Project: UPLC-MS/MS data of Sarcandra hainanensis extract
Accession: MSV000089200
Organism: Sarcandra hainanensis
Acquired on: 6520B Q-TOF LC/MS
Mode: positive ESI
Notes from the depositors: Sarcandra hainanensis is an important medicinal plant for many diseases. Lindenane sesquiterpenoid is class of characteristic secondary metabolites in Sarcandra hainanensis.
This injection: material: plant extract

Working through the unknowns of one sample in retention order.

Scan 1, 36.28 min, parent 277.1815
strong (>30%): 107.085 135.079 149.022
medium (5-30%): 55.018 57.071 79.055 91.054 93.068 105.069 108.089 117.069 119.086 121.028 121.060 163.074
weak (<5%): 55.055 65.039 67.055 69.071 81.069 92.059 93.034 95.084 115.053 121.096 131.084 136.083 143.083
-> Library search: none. Candidate ion formulas, none certain: C14H29O3S+ (score 0.30, explains 83%). Small ions: 119.086 C9H11+, 105.069 C8H9+, 91.054 C7H7+, 79.055 C6H7+, 57.071 C4H9+, 55.018 C3H3O+. Often a marker: 91.054 (benzyl or tropylium); isomers are possible.

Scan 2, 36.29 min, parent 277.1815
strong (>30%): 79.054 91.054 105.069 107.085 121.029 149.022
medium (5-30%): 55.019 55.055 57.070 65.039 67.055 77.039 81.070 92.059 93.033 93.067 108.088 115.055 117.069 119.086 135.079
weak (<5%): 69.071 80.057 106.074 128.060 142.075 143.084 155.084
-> Best ion formula, uncertain: C14H29O3S+. The call may need more than this one scan. (p = 0.62)

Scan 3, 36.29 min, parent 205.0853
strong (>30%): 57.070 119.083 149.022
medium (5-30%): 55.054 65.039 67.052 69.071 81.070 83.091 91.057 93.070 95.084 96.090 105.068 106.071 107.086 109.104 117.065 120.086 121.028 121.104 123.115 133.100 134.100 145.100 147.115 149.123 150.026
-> Fragment formulas: 149.022 C8H5O3+, 105.068 C8H9+, 57.070 C4H9+. Best ion formula, uncertain: C12H13O3+. (p = 0.84)
